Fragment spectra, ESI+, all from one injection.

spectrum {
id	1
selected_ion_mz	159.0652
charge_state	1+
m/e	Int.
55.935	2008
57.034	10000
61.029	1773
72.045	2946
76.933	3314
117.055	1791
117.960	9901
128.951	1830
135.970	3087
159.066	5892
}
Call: Ion C7H11O4+, likely [M+H]+ of C7H10O4; structure open. tR 7.2 min.

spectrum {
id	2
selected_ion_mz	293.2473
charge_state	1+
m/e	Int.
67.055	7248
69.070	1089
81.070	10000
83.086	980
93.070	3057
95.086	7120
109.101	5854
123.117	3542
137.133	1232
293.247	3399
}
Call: Tentatively the lipid FA 18:3 methyl ester (C19H32O2, [M+H]+). Estimated probability 0.54. tR 7.1 min.
Peak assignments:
- 67.055 C5H7+
- 69.070 C5H9+
- 81.070 C6H9+
- 83.086 C6H11+
- 93.070 C7H9+
- 95.086 C7H11+
- 109.101 C8H13+
- 123.117 C9H15+
- 137.133 C10H17+
- 293.247 C19H33O2+ (precursor)

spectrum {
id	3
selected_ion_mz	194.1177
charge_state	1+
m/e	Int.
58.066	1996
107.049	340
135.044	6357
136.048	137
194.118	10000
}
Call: [M]+ of C11H16NO2; best candidate, uncertain: (4-carboxyphenyl)methyl-trimethylazanium, C[N+](C)(C)Cc1ccc(C(=O)O)cc1. Estimated probability 0.58. tR 7.8 min.
Structure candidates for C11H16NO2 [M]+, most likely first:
- (4-carboxyphenyl)methyl-trimethylazanium, C[N+](C)(C)Cc1ccc(C(=O)O)cc1 58%
- (3-carboxyphenyl)methyl-trimethylazanium, C[N+](C)(C)Cc1cccc(C(=O)O)c1 6%
- other 36%
Peak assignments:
- 58.066 C3H8N+
- 107.049 C7H7O+ (C4H9NO lost)
- 135.044 C8H7O2+ (C3H9N lost)
- 194.118 C11H16NO2+ (precursor)

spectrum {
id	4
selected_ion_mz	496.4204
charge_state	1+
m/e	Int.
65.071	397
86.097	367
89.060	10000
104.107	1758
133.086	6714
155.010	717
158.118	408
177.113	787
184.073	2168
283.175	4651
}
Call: Ion C26H58NO7+, likely [M+NH4]+ of C26H54O7; structure open. A better scan would help confirm this. Estimated probability 0.85. tR 7.6 min.
Structure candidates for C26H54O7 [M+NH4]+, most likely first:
- 3,6,9,12,15,18-Hexaoxadotriacontan-1-ol, CCCCCCCCCCCCCCOCCOCCOCCOCCOCCOCCO 28%
- CCCCCCCCCCCCC(C)OCCOCCOCCOCCOCCOCCO (in silico) 5%
- other 67%
Peak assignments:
- 158.118 C8H16NO2+
- 283.175 C12H27O7+

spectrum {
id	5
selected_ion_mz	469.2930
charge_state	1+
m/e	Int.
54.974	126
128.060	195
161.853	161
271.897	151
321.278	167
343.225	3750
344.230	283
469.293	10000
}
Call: Ion formula probably C27H42NaO5+. A better scan would help confirm this. Estimated probability 0.76. tR 7.6 min.
Peak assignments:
- 321.278 C19H38NaO2+
- 343.225 C20H32NaO3+
- 469.293 C27H42NaO5+ (precursor)

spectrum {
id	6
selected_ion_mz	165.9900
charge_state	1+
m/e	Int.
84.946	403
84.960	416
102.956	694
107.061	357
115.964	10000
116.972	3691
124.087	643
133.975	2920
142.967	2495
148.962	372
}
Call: Likely inorganic or metal-containing ion. Estimated probability 0.80. tR 8.2 min.

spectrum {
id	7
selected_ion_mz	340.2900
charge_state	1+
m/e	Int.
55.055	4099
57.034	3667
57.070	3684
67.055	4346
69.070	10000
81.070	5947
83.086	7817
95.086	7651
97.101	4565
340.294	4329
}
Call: Low-mass fragments fit 97.101 C7H13+, 95.086 C7H11+, 83.086 C6H11+, 81.070 C6H9+, 69.070 C5H9+, 67.055 C5H7+, 57.070 C4H9+, 57.034 C3H5O+, 55.055 C4H7+. No confident formula. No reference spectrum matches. tR 7.7 min.

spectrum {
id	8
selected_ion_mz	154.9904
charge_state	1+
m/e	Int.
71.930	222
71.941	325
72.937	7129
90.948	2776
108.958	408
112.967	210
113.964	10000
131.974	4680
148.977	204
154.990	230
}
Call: Likely inorganic or metal-containing ion. Estimated probability 0.80. tR 8.0 min.

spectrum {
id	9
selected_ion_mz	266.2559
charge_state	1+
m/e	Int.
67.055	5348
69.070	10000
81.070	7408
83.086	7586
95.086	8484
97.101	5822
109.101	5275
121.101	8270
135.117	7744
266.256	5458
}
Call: Tentatively the lipid FA 18:1 (C18H34O2, [M+H-H2O]+). What was isolated is the M+1 isotope of that ion. Estimated probability 0.57. tR 7.7 min.

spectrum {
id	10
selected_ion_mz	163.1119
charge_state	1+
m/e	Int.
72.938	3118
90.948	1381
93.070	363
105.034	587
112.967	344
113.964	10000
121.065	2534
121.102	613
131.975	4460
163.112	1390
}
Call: Ion formula probably C11H15O+. Some main peaks are unassigned, so the spectrum may be mixed. tR 7.1 min.

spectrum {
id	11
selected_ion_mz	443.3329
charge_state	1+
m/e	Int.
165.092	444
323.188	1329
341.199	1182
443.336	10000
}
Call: Ion formula probably C23H48NaO6+. Another ion of the same compound would help confirm this. tR 7.3 min.

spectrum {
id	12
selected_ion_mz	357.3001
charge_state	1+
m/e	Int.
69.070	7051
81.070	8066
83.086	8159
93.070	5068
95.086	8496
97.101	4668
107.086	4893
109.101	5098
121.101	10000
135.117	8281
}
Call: Tentatively the lipid MG 18:1 (C21H40O4, [M+H]+). Estimated probability 0.51. tR 7.7 min.
Peak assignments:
- 69.070 C5H9+
- 81.070 C6H9+
- 83.086 C6H11+
- 93.070 C7H9+
- 95.086 C7H11+
- 97.101 C7H13+
- 107.086 C8H11+
- 109.101 C8H13+
- 121.101 C9H13+
- 135.117 C10H15+

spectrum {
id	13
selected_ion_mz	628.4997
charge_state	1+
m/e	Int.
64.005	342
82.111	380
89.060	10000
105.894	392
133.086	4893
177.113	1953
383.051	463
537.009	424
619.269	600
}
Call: [M+NH4]+ of C32H66O10; a weak lead is CCCCCCCCCCCCCCOCCOCCOCCOCCOCCOCCOCCOCCOCCO or something close to it. Class: Organooxygen compounds. Estimated probability 0.64. tR 7.6 min.
Structure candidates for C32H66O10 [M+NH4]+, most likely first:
- CCCCCCCCCCCCCCOCCOCCOCCOCCOCCOCCOCCOCCOCCO 64%
- other 36%
Peak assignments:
- 89.060 C4H9O2+
- 133.086 C6H13O3+
- 177.113 C8H17O4+

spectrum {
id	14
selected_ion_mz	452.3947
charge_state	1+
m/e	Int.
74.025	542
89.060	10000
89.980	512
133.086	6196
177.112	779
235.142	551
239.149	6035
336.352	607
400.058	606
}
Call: [M+NH4]+ of C24H50O6; probably CCCCCCCCCCCCCCOCCOCCOCCOCCOCCO or a near isomer. Class: Organooxygen compounds. Estimated probability 0.74. tR 7.7 min.
Structure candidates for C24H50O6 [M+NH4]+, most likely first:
- CCCCCCCCCCCCCCOCCOCCOCCOCCOCCO 74%
- other 26%
Peak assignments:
- 239.149 C10H23O6+

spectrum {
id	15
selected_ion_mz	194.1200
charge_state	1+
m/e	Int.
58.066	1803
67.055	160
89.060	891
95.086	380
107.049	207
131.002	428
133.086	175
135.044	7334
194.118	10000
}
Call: Ion C11H16NO2+, likely [M+H]+ of C11H15NO2; structure open. Estimated probability 0.82. tR 7.3 min.
Structure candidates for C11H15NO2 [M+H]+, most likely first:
- Butyl 4-aminobenzoate, CCCCOC(=O)c1ccc(N)cc1 20%
- pentyl pyridine-4-carboxylate, CCCCCOC(=O)c1ccncc1 4%
- other 76%
Peak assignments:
- 58.066 C3H8N+
- 95.086 C7H11+ (C4H5NO2 lost)
- 135.044 C8H7O2+ (C3H9N lost)
- 194.118 C11H16NO2+ (precursor)

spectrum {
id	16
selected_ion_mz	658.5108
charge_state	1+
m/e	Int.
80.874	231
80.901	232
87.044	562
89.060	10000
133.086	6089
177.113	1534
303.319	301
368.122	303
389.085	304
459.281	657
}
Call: Ion C33H72NO11+, likely [M+NH4]+ of C33H68O11; structure open. Class: Organooxygen compounds. Estimated probability 0.78. tR 7.2 min.
Structure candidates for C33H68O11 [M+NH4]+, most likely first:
- C13-Alcohol-10-ethoxylate, CCCCCCCCCCCCCOCCOCCOCCOCCOCCOCCOCCOCCOCCOCCO 23%
- CCCCCCCCCCCC(C)OCCOCCOCCOCCOCCOCCOCCOCCOCCOCCO 20%
- CC(C)CCCCCCCCCCOCCOCCOCCOCCOCCOCCOCCOCCOCCOCCO 5%
- other 52%
Peak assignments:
- 87.044 C4H7O2+
- 89.060 C4H9O2+
- 133.086 C6H13O3+
- 177.113 C8H17O4+
- 459.281 C20H43O11+

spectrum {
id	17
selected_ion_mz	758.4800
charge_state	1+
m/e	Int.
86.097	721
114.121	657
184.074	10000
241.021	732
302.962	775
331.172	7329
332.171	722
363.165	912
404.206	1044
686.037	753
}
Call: Low-mass fragments fit 86.097 C5H12N+. Candidate ion formulas, none certain: C41H69NNaO10+ (score 0.09, explains 87%). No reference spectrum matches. tR 7.3 min.

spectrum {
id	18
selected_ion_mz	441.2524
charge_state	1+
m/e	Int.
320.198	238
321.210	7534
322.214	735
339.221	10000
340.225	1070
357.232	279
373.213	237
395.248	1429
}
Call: Losses from the precursor: CH2O2 to 395.248. Candidate ion formulas, none certain: C21H37N4O4S+ (score 0.25, explains 80%). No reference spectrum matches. tR 7.7 min.

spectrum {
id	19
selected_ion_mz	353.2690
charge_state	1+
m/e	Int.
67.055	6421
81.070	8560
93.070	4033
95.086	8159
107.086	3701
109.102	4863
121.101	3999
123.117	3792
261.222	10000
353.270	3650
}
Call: Tentatively the lipid MG 18:3 (C21H36O4, [M+H]+). Estimated probability 0.57. tR 7.1 min.
Peak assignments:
- 67.055 C5H7+
- 81.070 C6H9+
- 93.070 C7H9+
- 95.086 C7H11+
- 107.086 C8H11+
- 109.102 C8H13+
- 121.101 C9H13+
- 123.117 C9H15+
- 261.222 C18H29O+ (C3H8O3 lost)
- 353.270 C21H37O4+ (precursor)

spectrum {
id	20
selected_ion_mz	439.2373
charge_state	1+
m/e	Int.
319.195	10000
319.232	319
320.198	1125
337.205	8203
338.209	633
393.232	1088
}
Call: Losses from the precursor: CH2O2 to 393.232. Candidate ion formulas, none certain: C21H35N4O4S+ (score 0.30, explains 86%). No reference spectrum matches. tR 7.2 min.

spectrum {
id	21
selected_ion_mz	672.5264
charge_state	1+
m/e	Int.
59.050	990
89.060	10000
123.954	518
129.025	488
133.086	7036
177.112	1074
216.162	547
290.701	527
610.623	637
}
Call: [M+NH4]+ of C34H70O11; a weak lead is CCCCCCCCCCCCCCOCCOCCOCCOCCOCCOCCOCCOCCOCCOCCO or something close to it. Class: Organooxygen compounds. Estimated probability 0.53. tR 7.6 min.
Structure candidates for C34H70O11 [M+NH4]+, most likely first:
- CCCCCCCCCCCCCCOCCOCCOCCOCCOCCOCCOCCOCCOCCOCCO 53%
- other 47%
Peak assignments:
- 59.050 C3H7O+
- 89.060 C4H9O2+
- 133.086 C6H13O3+
- 177.112 C8H17O4+

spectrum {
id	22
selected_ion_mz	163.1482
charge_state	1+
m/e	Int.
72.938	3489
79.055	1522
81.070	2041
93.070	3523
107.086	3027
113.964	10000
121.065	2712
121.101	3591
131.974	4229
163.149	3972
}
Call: Ion formula probably C12H19+. Some main peaks are unassigned, so the spectrum may be mixed. tR 7.3 min.

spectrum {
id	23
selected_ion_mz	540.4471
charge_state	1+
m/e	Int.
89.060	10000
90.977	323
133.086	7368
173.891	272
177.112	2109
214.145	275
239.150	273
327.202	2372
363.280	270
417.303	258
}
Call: [M+NH4]+ of C28H58O8; a weak lead is CCCCCCCCCCCCCCOCCOCCOCCOCCOCCOCCOCCO or something close to it. Class: Organooxygen compounds. Estimated probability 0.60. tR 7.6 min.
Structure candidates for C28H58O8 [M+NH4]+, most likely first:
- CCCCCCCCCCCCCCOCCOCCOCCOCCOCCOCCOCCO 60%
- other 40%
Peak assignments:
- 327.202 C14H31O8+

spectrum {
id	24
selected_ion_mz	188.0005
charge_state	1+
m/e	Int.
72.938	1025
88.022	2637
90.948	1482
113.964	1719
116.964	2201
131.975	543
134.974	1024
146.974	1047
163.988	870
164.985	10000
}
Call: Likely inorganic or metal-containing ion. Estimated probability 0.80. tR 7.5 min.

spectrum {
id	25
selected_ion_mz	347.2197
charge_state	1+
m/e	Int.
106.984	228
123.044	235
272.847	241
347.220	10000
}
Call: Ion formula probably C19H32NaO4+. Another ion of the same compound would help confirm this. tR 7.0 min.

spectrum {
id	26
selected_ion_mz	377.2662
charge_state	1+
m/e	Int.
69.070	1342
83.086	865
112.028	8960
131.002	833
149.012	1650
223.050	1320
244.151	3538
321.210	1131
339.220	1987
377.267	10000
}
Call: Probably MG 18:2, C21H38O4, as [M+Na]+. Another ion of the same compound would help confirm this. Estimated probability 0.78. tR 7.7 min.
Peak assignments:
- 69.070 C5H9+
- 83.086 C6H11+
- 377.267 C21H38NaO4+ (precursor)

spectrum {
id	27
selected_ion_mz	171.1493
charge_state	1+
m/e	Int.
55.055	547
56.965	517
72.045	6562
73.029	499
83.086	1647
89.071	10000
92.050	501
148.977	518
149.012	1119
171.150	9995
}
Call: [M+H]+ of C9H18N2O; best candidate, uncertain: 3-Cyclohexyl-1,1-dimethylurea, CN(C)C(=O)NC1CCCCC1. Estimated probability 0.58. tR 7.9 min.
Structure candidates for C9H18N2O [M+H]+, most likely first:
- 3-Cyclohexyl-1,1-dimethylurea, CN(C)C(=O)NC1CCCCC1 58%
- other 42%
Peak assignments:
- 55.055 C4H7+
- 72.045 C3H6NO+ (C6H13N lost)
- 83.086 C6H11+ (C3H8N2O lost)
- 89.071 C3H9N2O+ (C6H10 lost)
- 92.050 C6H6N+ (C3H13NO lost)
- 171.150 C9H19N2O+ (precursor)

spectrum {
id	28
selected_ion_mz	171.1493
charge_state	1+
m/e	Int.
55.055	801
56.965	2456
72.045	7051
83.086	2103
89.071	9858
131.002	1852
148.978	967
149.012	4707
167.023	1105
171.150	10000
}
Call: Ion C9H19N2O+, likely [M+H]+ of C9H18N2O; structure open. A better scan would help confirm this. Estimated probability 0.91. tR 7.4 min.
Structure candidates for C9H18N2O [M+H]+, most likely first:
- 3-Cyclohexyl-1,1-dimethylurea, CN(C)C(=O)NC1CCCCC1 20%
- other 80%
Peak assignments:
- 55.055 C4H7+
- 72.045 C3H6NO+ (C6H13N lost)
- 83.086 C6H11+ (C3H8N2O lost)
- 89.071 C3H9N2O+ (C6H10 lost)
- 171.150 C9H19N2O+ (precursor)

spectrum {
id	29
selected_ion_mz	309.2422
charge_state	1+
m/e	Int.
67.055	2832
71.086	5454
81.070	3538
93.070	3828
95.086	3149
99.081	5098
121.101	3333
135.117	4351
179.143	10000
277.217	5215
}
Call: Tentatively the lipid FA 18:3;O methyl ester (C19H32O3, [M+H]+). Estimated probability 0.65. tR 7.4 min.
Peak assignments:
- 67.055 C5H7+
- 71.086 C5H11+
- 81.070 C6H9+
- 93.070 C7H9+
- 95.086 C7H11+
- 99.081 C6H11O+
- 121.101 C9H13+
- 135.117 C10H15+
- 179.143 C12H19O+
- 277.217 C18H29O2+ (CH4O lost)

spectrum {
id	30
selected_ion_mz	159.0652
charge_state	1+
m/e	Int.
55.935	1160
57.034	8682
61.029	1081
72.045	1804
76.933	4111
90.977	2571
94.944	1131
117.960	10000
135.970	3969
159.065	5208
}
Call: Ion formula probably C7H11O4+. tR 7.7 min.

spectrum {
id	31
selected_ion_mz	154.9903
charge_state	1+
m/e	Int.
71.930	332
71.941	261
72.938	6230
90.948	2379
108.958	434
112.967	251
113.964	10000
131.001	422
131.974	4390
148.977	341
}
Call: Likely inorganic or metal-containing ion. Estimated probability 0.80. tR 7.5 min.

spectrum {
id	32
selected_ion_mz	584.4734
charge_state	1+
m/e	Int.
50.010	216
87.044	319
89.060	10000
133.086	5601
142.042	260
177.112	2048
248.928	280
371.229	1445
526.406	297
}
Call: [M+NH4]+ of C30H62O9; a weak lead is CCCCCCCCCCCCCCOCCOCCOCCOCCOCCOCCOCCOCCO or something close to it. Class: Organooxygen compounds. Estimated probability 0.60. tR 7.6 min.
Structure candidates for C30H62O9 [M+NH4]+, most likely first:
- CCCCCCCCCCCCCCOCCOCCOCCOCCOCCOCCOCCOCCO 60%
- other 40%
Peak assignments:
- 89.060 C4H9O2+
- 133.086 C6H13O3+
- 177.112 C8H17O4+
- 371.229 C16H35O9+

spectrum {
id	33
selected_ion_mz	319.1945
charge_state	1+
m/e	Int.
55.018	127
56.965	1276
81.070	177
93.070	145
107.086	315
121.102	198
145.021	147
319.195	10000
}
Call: Low-mass fragments fit 121.102 C9H13+, 107.086 C8H11+, 93.070 C7H9+, 81.070 C6H9+, 55.018 C3H3O+. No confident formula. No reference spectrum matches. tR 7.2 min.

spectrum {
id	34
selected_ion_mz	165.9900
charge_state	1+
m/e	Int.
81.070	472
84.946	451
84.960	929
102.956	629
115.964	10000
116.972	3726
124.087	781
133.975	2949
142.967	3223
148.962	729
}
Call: Likely inorganic or metal-containing ion. Estimated probability 0.80. tR 7.6 min.

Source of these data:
Species: Mus musculus
Acquired on: Q Exactive
Method: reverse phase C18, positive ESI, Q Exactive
Extract: methanol-water (1:1)
Dataset: ABX 3D Mouse Plates 1-16
Tags: 3DMouse
